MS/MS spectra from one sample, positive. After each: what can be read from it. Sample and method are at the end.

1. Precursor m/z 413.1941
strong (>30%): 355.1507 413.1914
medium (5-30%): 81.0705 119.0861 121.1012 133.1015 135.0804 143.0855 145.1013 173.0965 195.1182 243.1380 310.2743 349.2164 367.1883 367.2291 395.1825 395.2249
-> Small ions: 145.1013 C11H13+, 133.1015 C10H13+, 121.1012 C9H13+, 119.0861 C9H11+, 81.0705 C6H9+. No formula scored well. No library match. Retention time: 9.2 min.

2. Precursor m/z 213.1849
strong (>30%): 81.0705 [C6H9+] 95.0860 [C7H11+] 121.1014 177.1638 [C13H21+ loss of 2 H2O] 213.1848 [precursor]
medium (5-30%): 79.0548 [C6H7+] 83.0862 [C6H11+] 93.0704 [C7H9+] 97.1016 [C7H13+] 99.0810 [C6H11O+] 107.0859 [C8H11+] 109.1015 [C8H13+] 113.0963 [C7H13O+] 135.1169 [C10H15+ loss of C3H10O2] 137.1328 [C10H17+ loss of C3H8O2]
weak (<5%): 85.0653 [C5H9O+] 88.0762 123.1166 [C9H15+ loss of C4H10O2]
-> Ion C13H25O2+, likely [M+H]+ of C13H24O2; structure open. Estimated probability 0.89. Retention time: 9.5 min.

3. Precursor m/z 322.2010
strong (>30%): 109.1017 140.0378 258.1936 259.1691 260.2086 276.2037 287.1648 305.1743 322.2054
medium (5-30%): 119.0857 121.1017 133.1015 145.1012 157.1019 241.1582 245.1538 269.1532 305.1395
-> Composition C18H28NO4+; not identified further. Retention time: 9.2 min.

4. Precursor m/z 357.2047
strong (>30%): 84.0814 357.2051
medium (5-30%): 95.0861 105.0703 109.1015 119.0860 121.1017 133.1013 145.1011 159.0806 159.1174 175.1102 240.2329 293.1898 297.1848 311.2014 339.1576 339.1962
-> Losses from the precursor: H2O to 339.1962, CH2O2 to 311.2014, C2H4O2 to 297.1848, CH2O2 + H2O to 293.1898. Small ions: 159.1174 C12H15+, 159.0806 C11H11O+, 133.1013 C10H13+, 121.1017 C9H13+, 119.0860 C9H11+, 109.1015 C8H13+, 105.0703 C8H9+, 95.0861 C7H11+, 84.0814 C5H10N+. Commonly read as 84.0814 (lysine or pipecolate immonium), though other structures fit. No formula scored well. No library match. Retention time: 9.5 min.

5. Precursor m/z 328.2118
strong (>30%): 139.0390 [C7H7O3+] 181.0496 199.0602 [C9H11O5+]
medium (5-30%): 149.0962 [C10H13O+] 209.1172 [C12H17O3+] 293.1742
weak (<5%): 107.0861 153.0546 [C8H9O3+] 163.1120 181.1230 191.1073 265.1796 311.2189 328.2097 [precursor]
-> Ion C17H30NO5+, likely [M+NH4]+ of C17H26O5; structure open. Estimated probability 0.87. Retention time: 9.2 min.

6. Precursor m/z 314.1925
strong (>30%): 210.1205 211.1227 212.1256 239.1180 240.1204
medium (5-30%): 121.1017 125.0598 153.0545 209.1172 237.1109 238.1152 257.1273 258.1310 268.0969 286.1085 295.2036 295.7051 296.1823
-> Losses from the precursor: C4H8 to 258.1310. Small ions: 121.1017 C9H13+. No formula scored well. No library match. Retention time: 9.2 min.

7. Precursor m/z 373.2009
strong (>30%): 109.0653 [C7H9O+] 309.1851 [C21H25O2+ loss of CH2O2 + H2O] 327.1950 373.2003 [precursor]
medium (5-30%): 107.0859 [C8H11+] 119.0860 [C9H11+] 123.0811 [C8H11O+] 133.1012 [C10H13+] 143.0858 [C11H11+] 145.1014 [C11H13+] 157.1015 [C12H13+] 159.1168 [C12H15+] 169.1015 [C13H13+] 171.1171 [C13H15+] 183.1176 [C14H15+] 241.1590 [C17H21O+] 281.1902 [C20H25O+ loss of C2H4O4] 355.1910 [C22H27O4+ loss of H2O]
-> Ion C22H29O5+, likely [M+H]+ of C22H28O5; structure open. Estimated probability 0.85. Retention time: 9.2 min.

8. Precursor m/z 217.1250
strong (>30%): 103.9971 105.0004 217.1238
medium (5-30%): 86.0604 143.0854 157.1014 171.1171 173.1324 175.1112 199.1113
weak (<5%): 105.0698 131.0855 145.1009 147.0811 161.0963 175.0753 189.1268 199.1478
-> No formula scored well. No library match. Retention time: 9.4 min.

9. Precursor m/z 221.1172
strong (>30%): 161.0961 [C11H13O+ loss of C2H4O2] 179.1067 [C11H15O2+ loss of C2H2O] 221.1172 [precursor]
medium (5-30%): 179.0710 [C10H11O3+ loss of C3H6]
weak (<5%): 93.0704 [C7H9+] 105.0707 [C8H9+] 107.0858 [C8H11+] 119.0858 [C9H11+] 133.0649 [C9H9O+ loss of C4H8O2] 133.1011 [C10H13+ loss of C3H4O3] 147.1167 [C11H15+ loss of C2H2O3] 163.0754 [C10H11O2+ loss of C3H6O] 175.1124 [C12H15O+ loss of CH2O2] 175.1477 185.1330 193.1225 [C12H17O2+ loss of CO] 203.1053 203.1429
-> Ion C13H17O3+, likely [M+H]+ of C13H16O3; structure open. Estimated probability 0.75. Retention time: 9.3 min.

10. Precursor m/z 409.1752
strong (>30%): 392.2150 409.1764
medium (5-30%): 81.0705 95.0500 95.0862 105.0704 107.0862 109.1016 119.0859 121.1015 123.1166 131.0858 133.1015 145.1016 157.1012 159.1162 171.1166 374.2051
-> Ion formula probably C21H31KNaO4+. This ion alone may not settle the call. Retention time: 9.6 min.

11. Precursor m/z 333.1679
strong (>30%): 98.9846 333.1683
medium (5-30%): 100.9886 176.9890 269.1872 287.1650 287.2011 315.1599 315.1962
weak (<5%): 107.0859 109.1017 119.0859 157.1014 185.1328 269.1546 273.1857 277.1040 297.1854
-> Small ions: 157.1014 C12H13+, 119.0859 C9H11+, 109.1017 C8H13+, 107.0859 C8H11+. No formula scored well. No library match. Retention time: 9.3 min.

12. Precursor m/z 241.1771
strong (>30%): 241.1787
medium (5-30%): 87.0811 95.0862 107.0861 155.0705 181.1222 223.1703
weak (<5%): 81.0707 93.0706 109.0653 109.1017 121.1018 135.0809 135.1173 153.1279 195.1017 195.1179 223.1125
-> Composition C12H26NaO3+; not identified further. This ion alone may not settle the call. Retention time: 9.4 min.

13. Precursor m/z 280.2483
strong (>30%): 89.0603 151.0966 [C6H15O4+]
medium (5-30%): 81.0705 [C6H9+] 95.0861 [C7H11+] 105.0702 [C8H9+] 107.0710 [C4H11O3+] 109.1014 [C8H13+] 119.0859 [C9H11+] 131.0856 133.0863 133.1010 [C10H13+] 149.0231 149.0971 150.0269 235.1339 245.1537 263.1283 263.2216 [C14H31O4+ loss of NH3]
-> Tentatively 2-[2-(2-octoxyethoxy)ethoxy]ethanol, CCCCCCCCOCCOCCOCCO or a related isomer (C14H30O4, [M+NH4]+). Class: Organooxygen compounds. Estimated probability 0.52. Retention time: 9.5 min.
Possible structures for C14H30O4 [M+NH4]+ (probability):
- 2-[2-(2-octoxyethoxy)ethoxy]ethanol, CCCCCCCCOCCOCCOCCO 0.43
- none of these 0.57

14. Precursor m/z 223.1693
strong (>30%): 95.0859 [C7H11+] 107.0858 [C8H11+] 109.0652 [C7H9O+] 121.1014 [C9H13+] 149.0236 187.1481 [C14H19+ loss of 2 H2O] 205.1586 [C14H21O+ loss of H2O] 223.1702 [precursor]
medium (5-30%): 81.0705 [C6H9+] 85.0654 [C5H9O+] 93.0704 [C7H9+] 109.1019 [C8H13+] 145.1012 [C11H13+ loss of C3H10O2] 147.1169 [C11H15+ loss of C3H8O2] 149.0960 [C10H13O+ loss of C4H10O] 151.1118 [C10H15O+ loss of C4H8O] 163.1123 [C11H15O+ loss of C3H8O] 177.0543
-> Composition C14H23O2+; not identified further. Estimated probability 0.96. Retention time: 9.3 min.

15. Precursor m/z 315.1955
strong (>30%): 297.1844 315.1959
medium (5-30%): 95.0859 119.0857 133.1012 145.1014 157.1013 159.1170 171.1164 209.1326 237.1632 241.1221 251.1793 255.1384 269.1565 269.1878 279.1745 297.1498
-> Composition C20H27O3+; not identified further. Retention time: 9.1 min.

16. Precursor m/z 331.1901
strong (>30%): 98.9847 285.1850 [C19H25O2+ loss of CH2O2] 313.1799 [C20H25O3+ loss of H2O] 331.1903 [precursor]
medium (5-30%): 95.0861 [C7H11+] 119.0860 [C9H11+] 121.1013 [C9H13+] 133.1014 [C10H13+] 157.1017 [C12H13+] 171.1169 [C13H15+] 183.1168 [C14H15+] 185.1320 211.1119 [C15H15O+] 225.1640 [C17H21+] 229.1220 267.1745 [C19H23O+ loss of CH2O2 + H2O] 271.1694 [C18H23O2+ loss of C2H4O2] 295.1696 [C20H23O2+ loss of 2 H2O]
-> Composition C20H27O4+; not identified further. Estimated probability 1.00. Retention time: 9.4 min.

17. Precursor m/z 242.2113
strong (>30%): 242.2114 [precursor]
medium (5-30%): 81.0705 [C6H9+] 83.0860 [C6H11+] 93.0704 [C7H9+] 95.0860 [C7H11+] 97.1017 [C7H13+] 107.0857 [C8H11+] 109.1015 [C8H13+] 119.0855 [C9H11+] 121.1011 [C9H13+] 133.1012 [C10H13+] 175.1481 [C13H19+ loss of CH9NO2] 207.1736 210.1849 [C13H24NO+ loss of CH4O] 225.1852 [C14H25O2+ loss of NH3]
weak (<5%): 130.1595 [C8H20N+] 147.1171 [C11H15+ loss of C3H13NO2] 193.1584 [C13H21O+ loss of CH7NO]
-> Tentatively methyl (Z)-13-aminotridec-8-enoate, COC(=O)CCCCCCC=CCCCCN or a related isomer (C14H27NO2, [M+H]+). Estimated probability 0.54. Retention time: 9.4 min.
Possible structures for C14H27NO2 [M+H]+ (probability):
- methyl (Z)-13-aminotridec-8-enoate, COC(=O)CCCCCCC=CCCCCN 0.54
- none of these 0.46

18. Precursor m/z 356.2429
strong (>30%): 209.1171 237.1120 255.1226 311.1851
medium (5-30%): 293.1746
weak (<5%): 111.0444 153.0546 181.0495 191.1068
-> Ion C19H34NO5+, likely [M+NH4]+ of C19H30O5; structure open. Retention time: 9.2 min.

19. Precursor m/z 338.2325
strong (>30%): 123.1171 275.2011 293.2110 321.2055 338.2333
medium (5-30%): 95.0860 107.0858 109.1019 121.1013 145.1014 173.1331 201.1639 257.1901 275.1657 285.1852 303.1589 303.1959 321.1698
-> Ion C19H32NO4+, likely [M+NH4]+ of C19H28O4; structure open. Retention time: 9.3 min.

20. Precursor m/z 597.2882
strong (>30%): 597.2883 [precursor]
medium (5-30%): 107.0862 [C8H11+] 125.0965 [C8H13O+] 183.0633 [C7H12NaO4+] 211.0947 [C9H16NaO4+] 409.1852 [C19H30NaO8+] 437.2149 [C21H34NaO8+]
weak (<5%): 95.0862 [C7H11+] 121.0084 135.0799 [C9H11O+] 139.0040 148.0293 199.0961 236.0515 360.3185 588.4803
-> Ion C28H46NaO12+, likely [M+Na]+ of C28H46O12; structure open. This scan alone may not settle the call. Estimated probability 0.90. Retention time: 9.2 min.

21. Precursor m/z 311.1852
strong (>30%): 209.1172 [C12H17O3+] 237.1121 [C13H17O4+ loss of C4H10O]
medium (5-30%): 153.0546 [C8H9O3+] 191.1066 [C12H15O2+] 255.1226 [C13H19O5+ loss of C4H8] 293.1767
weak (<5%): 111.0444 [C6H7O2+] 145.1015 181.0498 [C9H9O4+] 181.1223 265.1801 266.1835 311.1873 [precursor]
-> Ion C17H27O5+, likely [M+H]+ of C17H26O5; structure open. Estimated probability 0.82. Retention time: 9.4 min.

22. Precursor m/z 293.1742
strong (>30%): 209.1172 [C12H17O3+ loss of C5H8O] 237.1120 [C13H17O4+ loss of C4H8]
medium (5-30%): 111.0443 [C6H7O2+] 153.0547 [C8H9O3+] 181.0495 [C9H9O4+] 181.1221 [C11H17O2+] 191.1066 [C12H15O2+] 195.1014 [C11H15O3+ loss of C6H10O] 219.1015 [C13H15O3+ loss of C4H10O] 293.1750 [precursor]
weak (<5%): 125.0598 135.0441 139.0753 149.0962 163.0391 163.1118 265.1796
-> Ion C17H25O4+, likely [M+H]+ of C17H24O4; structure open. Estimated probability 0.84. Retention time: 9.2 min.

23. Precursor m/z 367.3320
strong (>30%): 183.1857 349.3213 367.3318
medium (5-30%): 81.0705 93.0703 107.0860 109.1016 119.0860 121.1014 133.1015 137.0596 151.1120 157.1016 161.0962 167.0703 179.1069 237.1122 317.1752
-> Small ions: 161.0962 C11H13O+, 157.1016 C12H13+, 151.1120 C10H15O+, 133.1015 C10H13+, 121.1014 C9H13+, 119.0860 C9H11+, 109.1016 C8H13+, 107.0860 C8H11+, 93.0703 C7H9+, 81.0705 C6H9+. No formula scored well. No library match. Retention time: 9.5 min.

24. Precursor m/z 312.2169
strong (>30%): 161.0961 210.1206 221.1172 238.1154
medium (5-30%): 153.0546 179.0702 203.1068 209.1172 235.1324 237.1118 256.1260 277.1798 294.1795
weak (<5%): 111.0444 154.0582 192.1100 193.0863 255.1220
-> Ion formula probably C17H30NO4+. This ion alone may not settle the call. Some main peaks are unassigned, so the spectrum may be mixed. Retention time: 9.3 min.

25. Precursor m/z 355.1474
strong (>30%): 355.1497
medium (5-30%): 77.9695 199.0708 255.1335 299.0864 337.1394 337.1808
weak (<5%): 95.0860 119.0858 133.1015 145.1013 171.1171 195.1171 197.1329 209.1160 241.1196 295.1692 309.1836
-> Losses from the precursor: C4H8 to 299.0864. Small ions: 171.1171 C13H15+, 145.1013 C11H13+, 133.1015 C10H13+, 119.0858 C9H11+, 95.0860 C7H11+. No formula scored well. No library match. Retention time: 9.2 min.

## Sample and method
Source given for the study: environmental samples
Acquired on: Q Exactive
Preparation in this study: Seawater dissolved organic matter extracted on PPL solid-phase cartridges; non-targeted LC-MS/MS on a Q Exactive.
Extract: PPL solid-phase extraction
Setting: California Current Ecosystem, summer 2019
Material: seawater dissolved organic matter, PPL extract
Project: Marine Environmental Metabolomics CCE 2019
